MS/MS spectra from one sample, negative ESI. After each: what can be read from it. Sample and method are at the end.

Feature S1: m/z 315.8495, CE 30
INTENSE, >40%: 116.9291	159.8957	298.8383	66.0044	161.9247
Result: Reads as inorganic or metal-containing ion. tR 25 s.

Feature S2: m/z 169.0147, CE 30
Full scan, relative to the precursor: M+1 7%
MODERATE, 10-40%: 44.8883	45.3265 | INTENSE, >40%: 125.0243 [C6H5O3- (CO2 lost)]	169.0153 [C7H5O5- precursor]
Result: Likely formula C7H6O5 ([M-H]-, ion C7H5O5-). A better scan would help confirm this. tR 25 s.
Chance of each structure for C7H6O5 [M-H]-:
- Gallic acid, O=C(O)c1cc(O)c(O)c(O)c1: 0.14
- Phloroglucinol carboxylic acid, O=C(O)c1c(O)cc(O)cc1O: 0.07
- 5-hydroxy-2-methyl-4-oxopyran-3-carboxylic acid, Cc1occ(O)c(=O)c1C(=O)O: 0.04
- not listed: 0.75

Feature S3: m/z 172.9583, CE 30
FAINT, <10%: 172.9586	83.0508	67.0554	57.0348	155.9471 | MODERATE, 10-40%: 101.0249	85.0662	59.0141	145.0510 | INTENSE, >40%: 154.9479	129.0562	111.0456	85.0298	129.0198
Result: Neutral losses: H2O to 154.9479. The spectrum may be mixed. tR 22 s.

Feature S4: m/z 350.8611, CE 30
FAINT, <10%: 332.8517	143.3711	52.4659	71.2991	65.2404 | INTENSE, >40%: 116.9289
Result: Reads as inorganic or metal-containing ion. tR 23 s.

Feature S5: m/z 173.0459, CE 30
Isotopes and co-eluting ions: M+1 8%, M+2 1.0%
FAINT, <10%: 67.0556 [C5H7-]	83.0505 [C5H7O- (C2H2O4 lost)]	57.0347 [C3H5O-]	155.9478 | MODERATE, 10-40%: 129.0197 [C5H5O4- (C2H4O lost)]	101.0247 [C4H5O3- (C3H4O2 lost)]	85.0661 [C5H9O- (C2O4 lost)]	145.0511 [C6H9O4- (CO lost)]	59.0140 [C2H3O2-] | INTENSE, >40%: 173.0460 [C7H9O5- precursor]	154.9478	129.0561 [C6H9O3- (CO2 lost)]	111.0456 [C6H7O2- (CH2O3 lost)]	85.0298 [C4H5O2- (C3H4O3 lost)]
Result: Likely formula C7H10O5 ([M-H]-, ion C7H9O5-). tR 26 s.
Chance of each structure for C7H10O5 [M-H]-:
- 2-Oxoheptanedioic acid, O=C(O)CCCCC(=O)C(=O)O: 0.30
- C=C(C(=O)O)C(O)CCC(=O)O (in silico): 0.05
- 2-(2-oxoethyl)pentanedioic acid, O=CCC(CCC(=O)O)C(=O)O: 0.04
- O=C(O)CCC1OC(=O)CC1O (in silico): 0.03
- not listed: 0.58

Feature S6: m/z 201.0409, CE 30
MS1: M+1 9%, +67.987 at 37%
MODERATE, 10-40%: 59.0142 [C2H3O2-]	69.0408	160.8861	77.0314	65.0786 | INTENSE, >40%: 201.0414 [C8H9O6- precursor]	111.0091 [C5H3O3- (C3H6O3 lost)]
Result: Ion formula probably C8H9O6-. tR 25 s.
Chance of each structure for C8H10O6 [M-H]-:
- 2-[2-(2-ethoxy-2-oxoethyl)-3-oxooxiran-2-yl]acetic acid, CCOC(=O)CC1(CC(=O)O)OC1=O: 0.16
- [5-(2-hydroxyethyl)-2-oxo-1,3-dioxol-4-yl]methyl acetate, CC(=O)OCc1oc(=O)oc1CCO: 0.09
- COC1C(=O)OC2C(OC)C(=O)OC12: 0.09
- not listed: 0.66

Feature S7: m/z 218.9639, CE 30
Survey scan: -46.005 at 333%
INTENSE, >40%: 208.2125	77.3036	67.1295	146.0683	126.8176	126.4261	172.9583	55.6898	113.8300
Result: Reads as inorganic or metal-containing ion. A better scan would help confirm this. tR 25 s.

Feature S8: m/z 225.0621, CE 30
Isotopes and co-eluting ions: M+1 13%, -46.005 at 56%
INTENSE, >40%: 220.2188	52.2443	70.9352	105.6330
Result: Ion formula C7H13O8-; adduct and structure open. Another ion of the same compound would help confirm this. Much of the strong signal is not assigned to this ion. tR 25 s.

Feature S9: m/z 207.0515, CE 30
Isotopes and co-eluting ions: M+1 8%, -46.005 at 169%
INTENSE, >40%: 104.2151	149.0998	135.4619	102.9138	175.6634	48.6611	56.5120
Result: Ion formula C7H11O7-; adduct and structure open. A better scan would help confirm this. Much of the strong signal is not assigned to this ion. tR 25 s.

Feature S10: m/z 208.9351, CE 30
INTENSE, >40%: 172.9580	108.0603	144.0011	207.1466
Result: Ion formula probably C5H3Cl2N2OS-. A better scan would help confirm this. Much of the strong signal is not assigned to this ion. tR 24 s.

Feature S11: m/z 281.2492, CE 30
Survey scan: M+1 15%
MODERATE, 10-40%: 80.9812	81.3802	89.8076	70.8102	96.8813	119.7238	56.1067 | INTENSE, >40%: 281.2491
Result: Ion formula C18H33O2-; adduct and structure open. A better scan would help confirm this. tR 24 s.

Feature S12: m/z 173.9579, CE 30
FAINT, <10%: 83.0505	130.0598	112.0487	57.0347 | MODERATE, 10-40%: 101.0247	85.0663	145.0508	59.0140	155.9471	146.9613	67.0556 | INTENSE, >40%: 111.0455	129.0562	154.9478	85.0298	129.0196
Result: No confident match or formula. The spectrum may be mixed. tR 26 s.

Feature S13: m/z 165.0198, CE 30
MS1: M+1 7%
MODERATE, 10-40%: 165.0195 [C8H5O4- precursor]	97.8373	115.0132	62.8135	145.5032 | INTENSE, >40%: 121.0299 [C7H5O2- (CO2 lost)]
Result: Likely formula C8H6O4 ([M-H]-, ion C8H5O4-). A better scan would help confirm this. tR 26 s.

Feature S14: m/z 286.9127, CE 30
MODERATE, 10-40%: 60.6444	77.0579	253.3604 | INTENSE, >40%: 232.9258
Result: Reads as inorganic or metal-containing ion. A better scan would help confirm this. tR 24 s.

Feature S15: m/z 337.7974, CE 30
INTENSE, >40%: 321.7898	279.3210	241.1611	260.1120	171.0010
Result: Reads as inorganic or metal-containing ion. A better scan would help confirm this. tR 25 s.

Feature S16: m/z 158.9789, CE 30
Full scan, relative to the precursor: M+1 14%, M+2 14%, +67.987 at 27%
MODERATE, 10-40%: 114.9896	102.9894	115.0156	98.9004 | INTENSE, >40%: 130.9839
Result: Neutral losses: CO to 130.9839, CO2 to 114.9896. tR 23 s.

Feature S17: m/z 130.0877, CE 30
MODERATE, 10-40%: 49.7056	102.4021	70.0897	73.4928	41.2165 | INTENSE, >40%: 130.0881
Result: Ion formula C6H12NO2-; adduct and structure open. A better scan would help confirm this. tR 22 s.

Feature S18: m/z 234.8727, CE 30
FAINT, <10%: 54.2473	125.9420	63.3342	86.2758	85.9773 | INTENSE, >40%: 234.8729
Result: Reads as inorganic or metal-containing ion. A better scan would help confirm this. tR 24 s.

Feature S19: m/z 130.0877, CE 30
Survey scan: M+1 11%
FAINT, <10%: 46.2387 | MODERATE, 10-40%: 59.0140 [C2H3O2- (C4H9N lost)] | INTENSE, >40%: 130.0880 [C6H12NO2- precursor]
Result: Likely formula C6H13NO2 ([M-H]-, ion C6H12NO2-). A better scan would help confirm this. tR 26 s.
Chance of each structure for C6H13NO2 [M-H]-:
- beta-Homovaline, CC(C)C(N)CC(=O)O: 0.12
- 3-Aminocaproic acid, CCCC(N)CC(=O)O: 0.03
- not listed: 0.85

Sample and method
Mass spectrometer: Thermo Orbitrap Exploris 120
This injection: material: sterilized milk culture; treatment: thermophilic isolate inoculated, 55 C for 48 hours; method: negative ion mode; strain: isolate GR1; group: thermophile; chromatography: Reversed phase; ACQUITY UPLC HSS T3 (150 x 2.1mm,1.8um)
Data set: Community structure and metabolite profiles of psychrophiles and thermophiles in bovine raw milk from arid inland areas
